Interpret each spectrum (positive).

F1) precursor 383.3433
{102.0912, 4} | {186.1152, 3} | {187.1229, 48} <C12H15N2+ (C14H28 lost)> | {188.1268, 7} | {200.1327, 3} | {213.1427, 3} | {368.3196, 5} <C25H40N2+•> | {369.3243, 2} | {383.3426, 100} <C26H43N2+ precursor>
Identity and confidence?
Tentative composition C26H43N2+. Estimated probability 0.82. RT 11.1 min.

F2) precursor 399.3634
{95.0840, 11} | {97.0644, 51} <C6H9O+> | {109.0649, 100} <C7H9O+> | {119.0850, 11} <C9H11+> | {123.0800, 23} <C8H11O+> | {135.1173, 10} <C10H15+> | {161.1318, 11} <C12H17+> | {381.3504, 17} <C28H45+ (H2O lost)> | {397.3477, 18} | {399.3626, 54} <C28H47O+ precursor>
Annotation?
[M+H]+ of C28H46O; best candidate, uncertain: campest-4-en-3-one, CC(C)C(C)CCC(C)C1CCC2C3CCC4=CC(=O)CCC4(C)C3CCC12C. Class: Steroids and steroid derivatives. Estimated probability 0.66. RT 10.9 min.
Chance of each structure for C28H46O [M+H]+: campest-4-en-3-one, CC(C)C(C)CCC(C)C1CCC2C3CCC4=CC(=O)CCC4(C)C3CCC12C, p=0.66; CCC(C)CCCC(C)C1CCC2C3CCC4=CC(=O)CCC4(C)C3CCC12C, p=0.03; other, p=0.31

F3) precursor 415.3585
{95.0852, 10} <C7H11+> | {109.1010, 7} <C8H13+> | {145.1034, 7} | {157.1014, 6} <C12H13+> | {159.1165, 10} <C12H15+> | {175.1110, 13} <C12H15O+> | {379.3367, 9} <C28H43+ (2 H2O lost)> | {397.3459, 31} <C28H45O+ (H2O lost)> | {398.3509, 8} | {415.3581, 100} <C28H47O2+ precursor>
What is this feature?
C28H47O2+; most likely C28H46O2 as [M+H]+. No structure assigned. Class: Steroids and steroid derivatives. Estimated probability 0.81. RT 9.6 min.
Chance of each structure for C28H46O2 [M+H]+: CC(C)C(C)CCC(C)C1CCC2C3C(C=O)=C4CC(O)CCC4(C)C3CCC12C, p=0.17; 7-Ketocampesterol, CC(C)C(C)CCC(C)C1CCC2C3C(=O)C=C4CC(O)CCC4(C)C3CCC12C, p=0.12; CCC(CCCC1CCC2C3C(=O)C=C4CC(O)CCC4(C)C3CCC12C)C(C)C, p=0.03; other, p=0.68

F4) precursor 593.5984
{309.3267, 17} <C20H41N2+> | {310.2576, 3} | {310.3122, 100} <C20H40NO+> | {311.3153, 26} | {327.3353, 27} <C20H43N2O+> | {328.3421, 9} | {593.5964, 5} <C38H77N2O2+ precursor>
Annotation?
[M+H]+ of C38H76N2O2; probably CCCCCCCCCCCCCCCCCC(=O)NCCNC(=O)CCCCCCCCCCCCCCCCC or a near isomer. Class: Fatty Acyls. Estimated probability 0.75. RT 11.4 min.
Chance of each structure for C38H76N2O2 [M+H]+: CCCCCCCCCCCCCCCCCC(=O)NCCNC(=O)CCCCCCCCCCCCCCCCC, p=0.75; other, p=0.25

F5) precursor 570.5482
{254.2879, 12} | {266.2827, 45} <C18H36N+> | {268.2646, 14} <C17H34NO+> | {284.2947, 72} <C18H38NO+> | {285.2978, 25} | {326.3072, 14} <C20H40NO2+> | {534.5254, 43} <C35H68NO2+ (2 H2O lost)> | {535.5301, 21} | {552.5356, 100} <C35H70NO3+ (H2O lost)> | {553.5414, 35}
Which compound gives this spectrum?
Tentatively the lipid Cer 35:0;O3 (C35H71NO4, [M+H]+). Estimated probability 0.52. RT 11.1 min.

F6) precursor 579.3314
{152.9958, 9} <C3H6O5P+> | {180.9901, 47} <C4H6O6P+> | {216.9915, 12} | {219.0063, 9} | {235.0006, 45} <C7H8O7P+> | {237.0524, 9} <C8H14O6P+> | {244.9847, 25} <C8H6O7P+> | {262.9958, 100} | {263.9991, 9} | {319.0573, 10}
Best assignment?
Tentative composition C28H52O10P+. Estimated probability 0.67. RT 8.7 min.

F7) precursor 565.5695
{281.2942, 13} <C18H37N2+> | {282.2793, 94} <C18H36NO+> | {283.2838, 20} | {299.3066, 29} <C18H39N2O+> | {300.3041, 10} | {309.3274, 12} <C20H41N2+> | {310.3107, 100} <C20H40NO+> | {311.3158, 32} | {327.3364, 20} <C20H43N2O+> | {565.5691, 9} <C36H73N2O2+ precursor>
What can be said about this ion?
[M+H]+ of C36H72N2O2; probably N-[2-(hexadecanoylamino)ethyl]octadecanamide, CCCCCCCCCCCCCCCCCC(=O)NCCNC(=O)CCCCCCCCCCCCCCC or a near isomer. Class: Fatty Acyls. Estimated probability 0.73. RT 12.8 min.
Chance of each structure for C36H72N2O2 [M+H]+: N-[2-(hexadecanoylamino)ethyl]octadecanamide, CCCCCCCCCCCCCCCCCC(=O)NCCNC(=O)CCCCCCCCCCCCCCC, p=0.73; other, p=0.27

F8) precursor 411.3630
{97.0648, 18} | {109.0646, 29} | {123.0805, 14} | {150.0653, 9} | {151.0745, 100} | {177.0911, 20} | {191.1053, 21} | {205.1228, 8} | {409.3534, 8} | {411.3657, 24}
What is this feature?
Ion formula C29H47O+; adduct and structure open. This scan alone may not settle the call. Some main peaks are unassigned, so the spectrum may be mixed. RT 10.8 min.

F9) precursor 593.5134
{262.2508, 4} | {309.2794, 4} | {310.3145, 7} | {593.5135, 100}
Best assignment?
Ion formula C35H70NaO5+; adduct and structure open. Another ion of the same compound would help confirm this. RT 12.3 min.

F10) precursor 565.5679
{281.2959, 15} <C18H37N2+> | {282.2798, 100} <C18H36NO+> | {283.2825, 21} | {299.3053, 23} <C18H39N2O+> | {300.3117, 5} | {309.3266, 15} <C20H41N2+> | {310.3110, 95} <C20H40NO+> | {311.3141, 27} | {327.3365, 20} <C20H43N2O+> | {565.5665, 7} <C36H73N2O2+ precursor>
Identity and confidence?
[M+H]+ of C36H72N2O2; probably N-[2-(hexadecanoylamino)ethyl]octadecanamide, CCCCCCCCCCCCCCCCCC(=O)NCCNC(=O)CCCCCCCCCCCCCCC or a near isomer. Class: Fatty Acyls. Estimated probability 0.73. RT 12.8 min.
Chance of each structure for C36H72N2O2 [M+H]+: N-[2-(hexadecanoylamino)ethyl]octadecanamide, CCCCCCCCCCCCCCCCCC(=O)NCCNC(=O)CCCCCCCCCCCCCCC, p=0.73; other, p=0.27

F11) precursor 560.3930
{107.0854, 5} <C8H11+> | {236.1256, 12} <C11H19NNaO3+> | {446.2551, 6} | {448.2688, 24} <C23H39NNaO6+ (C8H16 lost)> | {449.2700, 8} | {500.3768, 6} <C31H50NO4+ (H5NaO2 lost)> | {557.4658, 5} | {558.3797, 16} | {560.3955, 100} <C31H55NNaO6+ precursor>
Best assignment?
C31H55NNaO6+; most likely C31H55NO6 as [M+Na]+. No structure assigned. This scan alone may not settle the call. Estimated probability 0.78. RT 9.6 min.

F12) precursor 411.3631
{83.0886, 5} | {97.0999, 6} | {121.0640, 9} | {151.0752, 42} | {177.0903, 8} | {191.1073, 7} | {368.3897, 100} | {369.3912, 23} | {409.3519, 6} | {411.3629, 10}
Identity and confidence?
Ion formula C29H47O+; adduct and structure open. This scan alone may not settle the call. Some main peaks are unassigned, so the spectrum may be mixed. RT 10.8 min.

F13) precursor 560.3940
{190.1192, 7} <C10H17NNaO+> | {236.1283, 9} <C13H18NO3+> | {254.1372, 13} | {388.2462, 21} <C21H35NNaO4+ (C10H20O2 lost)> | {448.2680, 16} <C23H39NNaO6+ (C8H16 lost)> | {498.3565, 6} | {500.3721, 23} <C29H51NNaO4+ (C2H4O2 lost)> | {501.3748, 12} | {558.3677, 8} | {560.3937, 100} <C31H55NNaO6+ precursor>
Identity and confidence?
C31H55NNaO6+; most likely C31H55NO6 as [M+Na]+. No structure assigned. Estimated probability 0.82. RT 9.6 min.

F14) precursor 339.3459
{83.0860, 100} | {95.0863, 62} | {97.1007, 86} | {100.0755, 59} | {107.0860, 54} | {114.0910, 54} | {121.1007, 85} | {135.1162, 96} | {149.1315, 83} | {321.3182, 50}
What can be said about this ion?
By mass alone: 135.1162 C10H15+, 121.1007 C9H13+, 107.0860 C8H11+, 97.1007 C7H13+, 95.0863 C7H11+, 83.0860 C6H11+. RT 9.6 min.

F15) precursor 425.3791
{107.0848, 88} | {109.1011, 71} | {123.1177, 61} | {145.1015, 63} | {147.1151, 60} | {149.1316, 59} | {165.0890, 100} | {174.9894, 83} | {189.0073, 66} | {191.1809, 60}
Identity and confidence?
Ion formula C30H49O+; adduct and structure open. RT 9.5 min.

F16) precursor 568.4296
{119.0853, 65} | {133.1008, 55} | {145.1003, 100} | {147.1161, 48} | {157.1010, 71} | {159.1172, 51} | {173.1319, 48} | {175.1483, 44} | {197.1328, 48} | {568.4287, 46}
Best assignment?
By mass alone: 173.1319 C13H17+, 159.1172 C12H15+, 157.1010 C12H13+, 147.1161 C11H15+, 133.1008 C10H13+, 119.0853 C9H11+. Formula candidates: C36H59NO2P+ 0.09. RT 9.6 min.

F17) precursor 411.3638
{121.1009, 31} <C9H13+> | {135.1189, 52} | {163.1474, 56} <C12H19+> | {201.1660, 27} | {411.3654, 100} <C29H47O+ precursor>
Best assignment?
Tentative composition C29H47O+. Estimated probability 0.90. RT 8.4 min.
Chance of each structure for C29H46O [M+H]+: CC(=CCCC(C)=CCCc1ccoc1)CCC=C(C)CCC=C(C)CCC(C)C, p=0.23; CC1(C)CCC2=C(C1)C1CCC3C4(C)CCC(=O)C(C)(C)C4CCC3(C)C1(C)CC2, p=0.15; C=C(C)C1CCC2(C)CCC3(C)C(CCC4C5(C)CC(=O)C(C)(C)C5CCC43C)C12, p=0.12; other, p=0.50

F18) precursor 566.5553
{121.1028, 4} | {252.2689, 18} <C17H34N+> | {264.2679, 100} <C18H34N+> | {265.2727, 24} | {282.2806, 44} <C18H36NO+> | {283.2841, 8} | {299.3032, 6} | {310.3120, 17} <C20H40NO+> | {311.3120, 7} | {327.3338, 4}
What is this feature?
Tentatively the lipid Cer 36:1;O2 (C36H71NO3, [M+H]+). Estimated probability 0.65. RT 12.0 min.

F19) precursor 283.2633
{83.0870, 38} | {93.0707, 54} <C7H9+ (C11H26O2 lost)> | {95.0868, 76} | {97.0648, 41} <C6H9O+ (C12H26O lost)> | {97.1017, 44} <C7H13+ (C11H22O2 lost)> | {102.0920, 57} | {107.0857, 49} <C8H11+ (C10H24O2 lost)> | {121.1010, 91} <C9H13+ (C9H22O2 lost)> | {135.1169, 100} <C10H15+ (C8H20O2 lost)> | {149.1309, 66}
Annotation?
C18H35O2+; most likely C18H34O2 as [M+H]+. No structure assigned. Estimated probability 0.84. RT 9.0 min.

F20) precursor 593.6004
{282.2776, 2} | {309.3250, 15} <C20H41N2+> | {310.3109, 100} <C20H40NO+> | {311.3150, 24} | {327.3377, 32} <C20H43N2O+> | {328.3405, 6} | {593.5984, 10} <C38H77N2O2+ precursor>
What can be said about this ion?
[M+H]+ of C38H76N2O2; probably CCCCCCCCCCCCCCCCCC(=O)NCCNC(=O)CCCCCCCCCCCCCCCCC or a near isomer. Class: Fatty Acyls. Estimated probability 0.75. RT 11.4 min.
Chance of each structure for C38H76N2O2 [M+H]+: CCCCCCCCCCCCCCCCCC(=O)NCCNC(=O)CCCCCCCCCCCCCCCCC, p=0.75; other, p=0.25

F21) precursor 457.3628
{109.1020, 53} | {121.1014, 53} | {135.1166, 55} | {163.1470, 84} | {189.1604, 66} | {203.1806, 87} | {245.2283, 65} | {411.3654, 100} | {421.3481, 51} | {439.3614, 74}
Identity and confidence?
By mass alone: 135.1166 C10H15+, 121.1014 C9H13+, 109.1020 C8H13+. RT 8.4 min.

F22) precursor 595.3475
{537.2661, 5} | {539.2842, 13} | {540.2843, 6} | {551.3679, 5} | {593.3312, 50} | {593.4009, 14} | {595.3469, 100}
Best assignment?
Tentative composition C30H52NaO10+. RT 9.3 min.

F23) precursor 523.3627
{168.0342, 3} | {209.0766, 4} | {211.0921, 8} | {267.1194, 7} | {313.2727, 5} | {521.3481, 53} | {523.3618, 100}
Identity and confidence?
Tentative composition C28H52NaO7+. RT 9.0 min.

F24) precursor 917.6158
{415.1768, 94} <C23H27O7+> | {416.1783, 22} | {471.2382, 98} <C27H35O7+> | {472.2408, 25} | {527.3015, 100} <C31H43O7+> | {528.3060, 39} | {563.2291, 17} <C32H35O9+> | {581.2401, 25} <C32H37O10+> | {619.2907, 16} <C36H43O9+> | {637.3024, 19} <C36H45O10+>
Best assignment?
[M+H]+ of C56H84O10; best candidate, uncertain: CC(C)(C)c1cc(CCC(=O)OCC(CO)(COC(=O)CCc2cc(C(C)(C)C)c(O)c(C(C)(C)C)c2)COC(=O)CCc2cc(C(C)(C)C)c(O)c(C(C)(C)C)c2)cc(C(C)(C)C)c1O. This scan alone may not settle the call. Estimated probability 0.60. RT 10.1 min.
Chance of each structure for C56H84O10 [M+H]+: CC(C)(C)c1cc(CCC(=O)OCC(CO)(COC(=O)CCc2cc(C(C)(C)C)c(O)c(C(C)(C)C)c2)COC(=O)CCc2cc(C(C)(C)C)c(O)c(C(C)(C)C)c2)cc(C(C)(C)C)c1O, p=0.60; other, p=0.40

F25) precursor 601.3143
{179.0688, 15} <C8H12NaO3+> | {259.0354, 18} | {315.0982, 49} | {316.1014, 5} | {471.1768, 12} <C20H33NaO9P+ (C8H18O lost)> | {499.2450, 13} | {501.2615, 5} | {527.2399, 17} <C24H41NaO9P+ (C4H10O lost)> | {545.2501, 18} <C24H43NaO10P+ (C4H8 lost)> | {601.3140, 100} <C28H51NaO10P+ precursor>
Which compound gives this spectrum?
C28H51NaO10P+; most likely C28H51O10P as [M+Na]+. No structure assigned. Estimated probability 0.85. RT 8.7 min.

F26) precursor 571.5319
{266.2838, 9} | {267.2831, 5} | {283.2635, 100} <C18H35O2+> | {284.2676, 21} | {284.2950, 26} | {285.3006, 7} | {550.5582, 25} | {551.5615, 9}
Annotation?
Tentatively 2-[2-(2-tridecoxyethoxy)ethoxy]ethyl hexadecanoate, CCCCCCCCCCCCCCCC(=O)OCCOCCOCCOCCCCCCCCCCCCC or a related isomer (C35H70O5, [M+H]+). Estimated probability 0.70. RT 12.4 min.
Chance of each structure for C35H70O5 [M+H]+: 2-[2-(2-tridecoxyethoxy)ethoxy]ethyl hexadecanoate, CCCCCCCCCCCCCCCC(=O)OCCOCCOCCOCCCCCCCCCCCCC, p=0.70; other, p=0.30

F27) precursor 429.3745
{95.0862, 7} <C7H11+> | {109.1016, 6} <C8H13+> | {147.1163, 7} <C11H15+> | {159.1159, 9} <C12H15+> | {175.1106, 16} <C12H15O+> | {253.1972, 6} | {393.3543, 10} <C29H45+ (2 H2O lost)> | {411.3617, 25} <C29H47O+ (H2O lost)> | {412.3669, 9} | {429.3743, 100} <C29H49O2+ precursor>
What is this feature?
Tentatively CCC(CCC(C)C1CCC2C3C(=O)C=C4CC(O)CCC4(C)C3CCC12C)C(C)C or a related isomer (C29H48O2, [M+H]+). Class: Steroids and steroid derivatives. Estimated probability 0.51. RT 9.8 min.
Chance of each structure for C29H48O2 [M+H]+: CCC(CCC(C)C1CCC2C3C(=O)C=C4CC(O)CCC4(C)C3CCC12C)C(C)C, p=0.24; 6alpha-hydroxystigmast-4-en-3-one, CCC(CCC(C)C1CCC2C3CC(O)C4=CC(=O)CCC4(C)C3CCC12C)C(C)C, p=0.10; CCC(CCC(C)C1CCC2C3C(C=O)=C4CC(O)CCC4(C)C3CCC12C)C(C)C, p=0.05; other, p=0.61

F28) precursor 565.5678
{281.2964, 16} <C18H37N2+> | {282.2795, 96} <C18H36NO+> | {283.2828, 17} | {299.3053, 22} <C18H39N2O+> | {309.3263, 14} <C20H41N2+> | {310.3112, 100} <C20H40NO+> | {311.3142, 23} | {327.3372, 18} <C20H43N2O+> | {328.3389, 5} | {565.5668, 7} <C36H73N2O2+ precursor>
Identity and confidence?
[M+H]+ of C36H72N2O2; probably N-[2-(hexadecanoylamino)ethyl]octadecanamide, CCCCCCCCCCCCCCCCCC(=O)NCCNC(=O)CCCCCCCCCCCCCCC or a near isomer. Class: Fatty Acyls. Estimated probability 0.73. RT 12.8 min.
Chance of each structure for C36H72N2O2 [M+H]+: N-[2-(hexadecanoylamino)ethyl]octadecanamide, CCCCCCCCCCCCCCCCCC(=O)NCCNC(=O)CCCCCCCCCCCCCCC, p=0.73; other, p=0.27

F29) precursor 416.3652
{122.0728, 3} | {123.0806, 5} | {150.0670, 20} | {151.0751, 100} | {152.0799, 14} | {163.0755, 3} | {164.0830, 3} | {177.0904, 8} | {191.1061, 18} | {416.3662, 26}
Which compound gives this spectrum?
Formula candidates: C26H46N3O+ 0.43. RT 10.8 min.

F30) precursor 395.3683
{105.0702, 20} <C8H9+> | {131.0856, 28} <C10H11+> | {133.1010, 40} <C10H13+> | {145.1006, 100} <C11H13+> | {147.1163, 42} <C11H15+> | {149.0235, 33} | {150.0263, 22} | {159.1165, 81} <C12H15+> | {173.1326, 26} <C13H17+> | {395.3676, 82} <C29H47+ precursor>
Best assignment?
Tentative composition C29H47+. Class: Steroids and steroid derivatives. Estimated probability 0.88. RT 9.7 min.
Chance of each structure: Ikshusterol, CCC(CCC(C)C1CCC2C3C(O)C=C4CC(O)CCC4(C)C3CCC12C)C(C)C as [M+H-2H2O]+, p=0.19; Stigmast-4-ene-3,6-diol, CCC(CCC(C)C1CCC2C3CC(O)C4=CC(O)CCC4(C)C3CCC12C)C(C)C as [M+H-2H2O]+, p=0.04; CCC(CCC(C)C1CCC2C3C=CC4=CC=CCC4(C)C3CCC12C)C(C)C as [M+H]+, p=0.04; other, p=0.73

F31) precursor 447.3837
{107.0851, 11} <C8H11+> | {135.0809, 36} <C9H11O+> | {139.0714, 9} | {149.0961, 9} <C10H13O+> | {163.0764, 52} <C10H11O2+> | {165.0904, 100} <C10H13O2+> | {166.0938, 12} | {181.0870, 13} <C10H13O3+> | {429.3681, 18} | {447.3851, 9} <C29H51O3+ precursor>
Which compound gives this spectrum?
C29H51O3+; most likely C29H50O3 as [M+H]+. No structure assigned. Class: Prenol lipids. Estimated probability 0.86. RT 10.9 min.
Chance of each structure for C29H50O3 [M+H]+: Tocopherylquinone, CC1=C(C)C(=O)C(CCC(C)(O)CCCC(C)CCCC(C)CCCC(C)C)=C(C)C1=O, p=0.50; CC1=C(C)C(=O)C2(CCC(C)CCCC(C)CCCC(C)CCCC(C)C)OC2(C)C1=O, p=0.06; CC1=C(C)C2=C(CCC(C)(CCCC(C)CCCC(C)CCCC(C)C)O2)C(C)(O)C1=O, p=0.06; Cc1c(O)c(C)c2c(c1CO)OC(C)(CCCC(C)CCCC(C)CCCC(C)C)CC2, p=0.05; CC1=C(C)C(C)(O)C(=O)C2=C1OC(C)(CCCC(C)CCCC(C)CCCC(C)C)CC2, p=0.04; other, p=0.29

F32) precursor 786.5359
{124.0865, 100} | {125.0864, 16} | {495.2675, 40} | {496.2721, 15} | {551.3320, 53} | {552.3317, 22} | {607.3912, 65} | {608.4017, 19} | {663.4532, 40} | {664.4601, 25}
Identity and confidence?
By mass alone: 124.0865 C6H10N3+. RT 11.7 min.

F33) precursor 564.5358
{250.2558, 7} | {262.2523, 100} <C18H32N+> | {263.2541, 21} | {264.2693, 8} <C18H34N+> | {280.2647, 21} <C18H34NO+> | {281.2717, 8} | {282.2784, 12} <C18H36NO+> | {284.2948, 11} <C18H38NO+> | {310.3143, 17} | {546.5309, 6}
What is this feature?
Tentatively the lipid Cer 36:2;O2 (C36H69NO3, [M+H]+). Estimated probability 0.68. RT 11.5 min.

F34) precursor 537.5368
{281.2960, 14} <C18H37N2+> | {282.2796, 100} <C18H36NO+> | {283.2823, 20} | {299.3060, 25} <C18H39N2O+> | {300.3096, 6} | {537.5373, 2} <C34H69N2O2+ precursor>
What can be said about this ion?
Tentatively N-[2-(hexadecanoylamino)ethyl]hexadecanamide, CCCCCCCCCCCCCCCC(=O)NCCNC(=O)CCCCCCCCCCCCCCC or a related isomer (C34H68N2O2, [M+H]+). Class: Fatty Acyls. Estimated probability 0.68. RT 11.8 min.
Chance of each structure for C34H68N2O2 [M+H]+: N-[2-(hexadecanoylamino)ethyl]hexadecanamide, CCCCCCCCCCCCCCCC(=O)NCCNC(=O)CCCCCCCCCCCCCCC, p=0.68; other, p=0.32

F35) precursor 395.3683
{95.0851, 21} <C7H11+> | {105.0698, 26} <C8H9+> | {131.0858, 30} <C10H11+> | {133.1010, 45} <C10H13+> | {145.1007, 100} <C11H13+> | {147.1166, 60} <C11H15+> | {157.1020, 30} <C12H13+> | {159.1170, 91} <C12H15+> | {173.1325, 23} <C13H17+> | {395.3684, 77} <C29H47+ precursor>
What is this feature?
Tentative composition C29H47+. Class: Steroids and steroid derivatives. Estimated probability 0.88. RT 9.7 min.
Chance of each structure: Ikshusterol, CCC(CCC(C)C1CCC2C3C(O)C=C4CC(O)CCC4(C)C3CCC12C)C(C)C as [M+H-2H2O]+, p=0.19; Stigmast-4-ene-3,6-diol, CCC(CCC(C)C1CCC2C3CC(O)C4=CC(O)CCC4(C)C3CCC12C)C(C)C as [M+H-2H2O]+, p=0.04; CCC(CCC(C)C1CCC2C3C=CC4=CC=CCC4(C)C3CCC12C)C(C)C as [M+H]+, p=0.04; other, p=0.73

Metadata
Species: Homo sapiens
Instrument: maXis
Preparation in this study: Standard methanol extraction of feces; C18 reversed-phase UHPLC; Bruker maXis Impact Q-TOF, positive mode LC-MS/MS.
Study design: Untargeted LC-MS/MS metabolomics of human fecal samples extracted with methanol.
This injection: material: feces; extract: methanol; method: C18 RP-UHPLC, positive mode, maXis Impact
Title: DDW fecal samples
Accession: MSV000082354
